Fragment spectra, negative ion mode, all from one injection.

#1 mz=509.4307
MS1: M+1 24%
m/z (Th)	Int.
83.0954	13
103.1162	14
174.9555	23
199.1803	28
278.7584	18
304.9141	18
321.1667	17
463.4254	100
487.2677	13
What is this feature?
Candidate ion formulas, none certain: C30H57N2O4- 0.16. Mass differences fit CH2O2 to 463.4254. Elutes at 4.6 min. CE 35.

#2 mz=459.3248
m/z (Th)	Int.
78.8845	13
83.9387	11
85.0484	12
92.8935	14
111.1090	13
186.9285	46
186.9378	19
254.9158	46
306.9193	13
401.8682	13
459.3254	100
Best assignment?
Best ion formula, uncertain: C32H43O2-. This ion alone may not settle the call. Much of the strong signal is not assigned to this ion. The spectrum may be mixed. Elutes at 5.2 min. CE 35.

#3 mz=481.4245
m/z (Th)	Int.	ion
124.9172	24
124.9222	20
199.1693	100	C12H23O2-
224.9773	16
281.2473	32	C18H33O2-
321.8609	21
340.0752	17
466.6648	18
481.4236	28	C30H57O4- precursor
Which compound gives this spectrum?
Best ion formula, uncertain: C30H57O4-. The spectrum may be mixed. Elutes at 5.6 min. CE 35.

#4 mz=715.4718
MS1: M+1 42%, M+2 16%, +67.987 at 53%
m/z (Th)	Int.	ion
85.0474	5
107.1327	6
112.9858	55	C2F3O2-
204.9862	6
212.1694	6
281.2493	74	C18H33O2-
297.2440	67	C18H33O3-
315.2538	11	C18H35O4-
384.7203	5
579.5016	17
601.4845	25
647.4894	100
What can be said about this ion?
Best ion formula, uncertain: C40H66F3O7-. This ion alone may not settle the call. Elutes at 5.3 min. CE 35.

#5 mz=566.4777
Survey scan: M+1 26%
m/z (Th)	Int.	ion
107.0137	10
158.8888	11
280.2630	12	C18H34NO-
324.2528	100	C19H34NO3-
372.7351	12
375.9012	10
524.6413	13
566.4786	15	C34H64NO5- precursor
Identity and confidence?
Best ion formula, uncertain: C34H64NO5-. Elutes at 5.2 min. CE 35.

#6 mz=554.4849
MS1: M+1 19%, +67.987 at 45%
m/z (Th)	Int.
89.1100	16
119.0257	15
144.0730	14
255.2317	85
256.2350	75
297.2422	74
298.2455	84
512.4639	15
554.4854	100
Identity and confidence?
The ion is C34H65O5-. What was isolated is the M+1 isotope of that ion. Elutes at 5.0 min. CE 35.

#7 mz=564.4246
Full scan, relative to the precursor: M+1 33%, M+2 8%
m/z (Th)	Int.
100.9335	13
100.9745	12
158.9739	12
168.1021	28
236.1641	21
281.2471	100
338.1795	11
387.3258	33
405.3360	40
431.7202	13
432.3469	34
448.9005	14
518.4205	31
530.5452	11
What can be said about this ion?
Candidate ion formulas, none certain: C33H58NO6- 0.77; C28H58N3O8- 0.09. If C33H58NO6-: peaks explained: 518.4205 C32H56NO4-, 432.3469 C27H46NO3-, 405.3360 C26H45O3-, 387.3258 C26H43O2-, 281.2471 C18H33O2-, 236.1641 C14H22NO2-, 168.1021 C9H14NO2-. Mass differences fit CH2O2 to 518.4205. Elutes at 5.5 min. CE 35.

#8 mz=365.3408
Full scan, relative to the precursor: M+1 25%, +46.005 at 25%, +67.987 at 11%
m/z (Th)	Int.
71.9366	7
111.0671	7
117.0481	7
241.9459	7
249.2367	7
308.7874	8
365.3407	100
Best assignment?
Best ion formula, uncertain: C24H45O2-. This ion alone may not settle the call. Elutes at 5.3 min. CE 35.

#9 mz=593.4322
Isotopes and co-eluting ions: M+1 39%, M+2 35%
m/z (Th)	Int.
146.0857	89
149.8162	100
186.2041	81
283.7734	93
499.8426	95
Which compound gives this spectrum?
The ion is C36H62ClO4-. This ion alone may not settle the call. Much of the strong signal is not assigned to this ion. Elutes at 5.8 min. CE 35.

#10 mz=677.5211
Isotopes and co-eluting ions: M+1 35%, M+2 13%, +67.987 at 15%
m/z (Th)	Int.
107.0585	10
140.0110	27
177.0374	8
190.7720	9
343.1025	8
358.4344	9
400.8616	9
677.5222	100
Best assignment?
Tentatively the lipid PE-Cer 34:0;O3 (C36H75N2O7P, [M-H]-). Elutes at 5.6 min. CE 35.

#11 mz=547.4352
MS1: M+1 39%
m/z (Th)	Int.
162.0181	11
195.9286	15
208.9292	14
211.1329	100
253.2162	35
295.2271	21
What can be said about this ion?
Candidate ion formulas, none certain: C34H59O5- 0.64. Top candidate: [M-H]- of C34H60O5. If C34H59O5-: main product ions: 295.2271 C18H31O3-, 253.2162 C16H29O2-, 211.1329 C12H19O3-. Elutes at 5.3 min. CE 35.

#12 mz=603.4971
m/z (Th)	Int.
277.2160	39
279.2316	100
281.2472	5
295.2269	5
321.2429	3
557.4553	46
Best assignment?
Candidate ion formulas, none certain: C38H67O5- 0.74. If C38H67O5-: main product ions: 557.4553 C36H61O4-, 295.2269 C18H31O3-, 281.2472 C18H33O2-, 279.2316 C18H31O2-, 277.2160 C18H29O2-. Mass differences fit C2H6O to 557.4553. The spectrum may be mixed. Elutes at 5.7 min. CE 35.

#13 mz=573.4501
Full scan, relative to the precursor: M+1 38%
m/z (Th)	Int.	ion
141.9613	7
211.1329	100	C12H19O3-
249.0492	6
264.0229	6
279.2315	27
316.7241	7
378.4313	8
406.1057	8
558.2368	7
What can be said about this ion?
Best ion formula, uncertain: C34H62NaO5-. This ion alone may not settle the call. Elutes at 5.4 min. CE 35.

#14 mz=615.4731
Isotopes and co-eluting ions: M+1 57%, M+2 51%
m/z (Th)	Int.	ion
81.8834	11
107.0457	13
281.2476	76	C18H33O2-
297.2414	46	C18H33O3-
302.9047	15
461.5588	13
532.2865	14
563.3955	15
579.4964	100	C36H67O5- (loss of HCl)
What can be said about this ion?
Best ion formula, uncertain: C36H68ClO5-. This ion alone may not settle the call. Elutes at 5.3 min. CE 35.

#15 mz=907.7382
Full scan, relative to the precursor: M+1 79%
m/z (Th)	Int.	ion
132.1357	9
139.0618	10	C4H11O5-
237.9051	11
281.2470	60	C18H33O2-
285.0248	11
293.2102	24	C18H29O3-
311.2208	47	C18H31O4-
364.8428	12
478.3091	12
575.4659	100	C36H63O5-
589.5291	15	C42H69O-
609.0962	14
792.9572	14
822.2607	14
Identity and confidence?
Best ion formula, uncertain: C58H99O7-. Elutes at 5.3 min. CE 35.

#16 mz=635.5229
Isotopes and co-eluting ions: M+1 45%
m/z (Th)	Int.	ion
84.9281	6
149.1610	6
171.1022	8	C9H15O3-
245.8621	6
281.2473	100	C18H33O2-
299.1361	6
315.2544	8	C18H35O4-
353.2680	17	C21H37O4-
371.2791	26	C21H39O5-
601.2550	6
635.5239	65	C39H71O6- precursor
Annotation?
The ion is C39H71O6-. Elutes at 5.3 min. CE 35.
Structure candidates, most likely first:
Polyoxyethylene dioleate, CCCCCCCCC=CCCCCCCCC(=O)OCCOC(=O)CCCCCCCC=CCCCCCCCC as [M+HCOO]-, p=30%
CCCCCCCCC=CCCCCCCCC(=O)OC(O)(OC(=O)CCCCCCCC=CCCCCCCCC)C(C)O as [M-H]-, p=5%
something else, p=65%

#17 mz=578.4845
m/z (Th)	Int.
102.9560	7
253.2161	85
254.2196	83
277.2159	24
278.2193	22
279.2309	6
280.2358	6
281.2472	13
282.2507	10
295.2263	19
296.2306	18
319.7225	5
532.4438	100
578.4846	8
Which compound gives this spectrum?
Best ion formula, uncertain: C36H65O5-. What was isolated is the M+1 isotope of that ion. The spectrum may be mixed. Elutes at 5.5 min. CE 35.

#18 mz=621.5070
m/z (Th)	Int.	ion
197.1174	5	C11H17O3-
211.1330	13	C12H19O3-
281.2473	100	C18H33O2-
293.2110	35	C18H29O3-
309.2785	2
311.2214	39	C18H31O4-
575.4659	85	C36H63O5- (loss of C2H6O)
621.5075	3	C38H69O6- precursor
What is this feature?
Best ion formula, uncertain: C38H69O6-. The spectrum may be mixed. Elutes at 4.8 min. CE 35.

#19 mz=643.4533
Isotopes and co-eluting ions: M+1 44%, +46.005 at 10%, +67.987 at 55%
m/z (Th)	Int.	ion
164.0221	6
211.1333	14	C12H19O3-
226.1840	7
281.2473	74
293.2113	26
311.2218	32
373.0156	7
388.7665	6
465.2736	7
495.0909	7
575.4673	21
597.3734	9
638.6381	7
643.4536	100	C37H64NaO7- precursor
Identity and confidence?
Best ion formula, uncertain: C37H64NaO7-. This ion alone may not settle the call. Elutes at 4.8 min. CE 35.

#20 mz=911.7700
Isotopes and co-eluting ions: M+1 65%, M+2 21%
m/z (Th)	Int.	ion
114.9391	5
126.9035	5
153.0304	6
153.0761	6	C5H13O5-
281.2468	89	C18H33O2-
297.2417	69	C18H33O3-
315.2527	12	C18H35O4-
336.3548	8
454.9850	7
460.7202	10
579.4966	100	C36H67O5-
681.8290	10
849.8300	10
Annotation?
Best ion formula, uncertain: C58H103O7-. Elutes at 5.3 min. CE 35.

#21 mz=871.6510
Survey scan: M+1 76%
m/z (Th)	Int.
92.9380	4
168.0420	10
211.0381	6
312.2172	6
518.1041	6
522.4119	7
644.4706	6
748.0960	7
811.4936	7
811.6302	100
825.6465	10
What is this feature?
Mass differences fit CH2O2 to 825.6465, C2H4O2 to 811.6302. Elutes at 5.6 min. CE 35.

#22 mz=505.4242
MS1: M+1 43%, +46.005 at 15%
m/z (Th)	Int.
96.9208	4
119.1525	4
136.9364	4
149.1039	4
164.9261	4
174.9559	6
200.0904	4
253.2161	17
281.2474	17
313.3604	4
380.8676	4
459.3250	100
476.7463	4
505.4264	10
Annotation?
Best ion formula, uncertain: C32H57O4-. This scan alone may not settle the call. Much of the strong signal is not assigned to this ion. Elutes at 5.3 min. CE 35.

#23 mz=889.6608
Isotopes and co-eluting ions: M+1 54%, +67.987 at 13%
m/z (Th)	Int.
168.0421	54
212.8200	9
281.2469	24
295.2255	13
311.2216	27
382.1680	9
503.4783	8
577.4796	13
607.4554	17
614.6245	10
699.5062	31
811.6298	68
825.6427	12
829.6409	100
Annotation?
Mass differences fit C2H4O2 to 829.6409, CH2O2 + H2O to 825.6427. Elutes at 5.2 min. CE 35.

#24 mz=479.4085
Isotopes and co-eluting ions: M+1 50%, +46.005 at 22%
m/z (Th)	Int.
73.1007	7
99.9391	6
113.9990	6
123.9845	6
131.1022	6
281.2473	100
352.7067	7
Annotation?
Candidate ion formulas, none certain: C30H55O4- 0.75. Top candidate: [M-H]- of C30H56O4. If C30H55O4-: fragments: 281.2473 C18H33O2-, 73.1007 C5H13-. Elutes at 5.0 min. CE 35.

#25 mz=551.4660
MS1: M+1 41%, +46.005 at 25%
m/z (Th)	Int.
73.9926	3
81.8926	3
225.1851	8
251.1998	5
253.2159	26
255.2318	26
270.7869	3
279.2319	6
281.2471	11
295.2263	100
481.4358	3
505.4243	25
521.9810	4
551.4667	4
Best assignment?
Candidate ion formulas, none certain: C34H63O5- 0.84. Top candidate: [M-H]- of C34H64O5. If C34H63O5-: assigned ions: 505.4243 C32H57O4-, 295.2263 C18H31O3-, 281.2471 C18H33O2-, 279.2319 C18H31O2-, 255.2318 C16H31O2-, 253.2159 C16H29O2-, 251.1998 C16H27O2-, 225.1851 C14H25O2-. Mass differences fit C2H6O to 505.4243. Elutes at 5.2 min. CE 35.

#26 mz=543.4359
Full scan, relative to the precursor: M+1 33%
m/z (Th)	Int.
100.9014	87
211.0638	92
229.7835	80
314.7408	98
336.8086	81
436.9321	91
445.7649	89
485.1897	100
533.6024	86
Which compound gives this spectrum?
Best ion formula, uncertain: C35H59O4-. This ion alone may not settle the call. Much of the strong signal is not assigned to this ion. Elutes at 5.6 min. CE 35.

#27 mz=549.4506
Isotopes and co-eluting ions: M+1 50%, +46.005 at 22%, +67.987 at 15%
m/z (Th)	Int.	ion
153.9654	12
225.0468	11
225.1856	18	C14H25O2-
246.7773	11
253.2162	59	C16H29O2-
255.2312	25	C16H31O2-
281.2475	47	C18H33O2-
295.2264	100	C18H31O3-
300.3293	10
350.9343	10
411.2093	13
505.4244	65	C32H57O4- (loss of C2H4O)
What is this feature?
Ion C34H61O5-, likely [M-H]- of C34H62O5; structure open. This scan alone may not settle the call. Elutes at 5.3 min. CE 35.
Structure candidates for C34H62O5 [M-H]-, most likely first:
CCCCCCCCCCCCCCCC(=O)OC(C=CC1OC1CCCCCCCC(=O)O)CCCCC (in silico), p=12%
something else, p=88%

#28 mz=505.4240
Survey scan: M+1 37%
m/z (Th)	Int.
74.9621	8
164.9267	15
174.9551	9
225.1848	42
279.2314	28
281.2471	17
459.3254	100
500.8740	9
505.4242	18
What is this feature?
Best ion formula, uncertain: C32H57O4-. Much of the strong signal is not assigned to this ion. Elutes at 4.9 min. CE 35.

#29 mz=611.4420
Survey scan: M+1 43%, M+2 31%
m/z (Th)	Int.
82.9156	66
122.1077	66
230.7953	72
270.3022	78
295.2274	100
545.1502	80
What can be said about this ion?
Best ion formula, uncertain: C36H64ClO5-. This ion alone may not settle the call. Much of the strong signal is not assigned to this ion. Elutes at 5.1 min. CE 35.

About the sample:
Source: Homo sapiens
MS platform: Obitrap ID-X Tribrid
Study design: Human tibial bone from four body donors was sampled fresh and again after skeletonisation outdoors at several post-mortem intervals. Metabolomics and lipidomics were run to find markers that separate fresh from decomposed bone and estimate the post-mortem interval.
Material: tibial bone
Time: 872 days post-mortem
Decomposition stage: Skeletonised
Method: HILIC, negative ESI, metabolomics
Clinical group: deceased body donor
Title: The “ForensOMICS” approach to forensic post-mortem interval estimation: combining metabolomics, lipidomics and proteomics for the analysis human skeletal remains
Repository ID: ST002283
